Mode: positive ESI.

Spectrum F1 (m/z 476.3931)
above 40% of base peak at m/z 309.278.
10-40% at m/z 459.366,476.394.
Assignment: Ion formula probably C26H54NO6+. This ion alone may not settle the call. Some main peaks are unassigned, so the spectrum may be mixed. Retention 3.1 min.

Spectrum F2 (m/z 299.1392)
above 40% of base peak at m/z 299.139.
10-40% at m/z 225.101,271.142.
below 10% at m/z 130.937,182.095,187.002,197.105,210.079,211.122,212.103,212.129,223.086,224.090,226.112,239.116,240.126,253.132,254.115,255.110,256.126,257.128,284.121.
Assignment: C17H19N2O3+; most likely C17H18N2O3 as [M+H]+. No structure assigned. Retention 3.2 min.

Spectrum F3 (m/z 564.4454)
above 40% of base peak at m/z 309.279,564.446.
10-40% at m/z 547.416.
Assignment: Likely CCCCCCCCC=CCCCCCCCC(=O)OCCOCCOCCOCCOCCOCCO or a close isomer (C30H58O8, [M+NH4]+). Likely class: Fatty Acyls. Retention 3.1 min.
Structure candidates for C30H58O8 [M+NH4]+, most likely first: 0.74 CCCCCCCCC=CCCCCCCCC(=O)OCCOCCOCCOCCOCCOCCO | 0.26 not listed
Peak formulas, by exact mass: 309.279 = C20H37O2+ | 564.446 = C30H62NO8+ precursor

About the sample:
Species: Homo sapiens
Clinical group: Coats disease
Dataset: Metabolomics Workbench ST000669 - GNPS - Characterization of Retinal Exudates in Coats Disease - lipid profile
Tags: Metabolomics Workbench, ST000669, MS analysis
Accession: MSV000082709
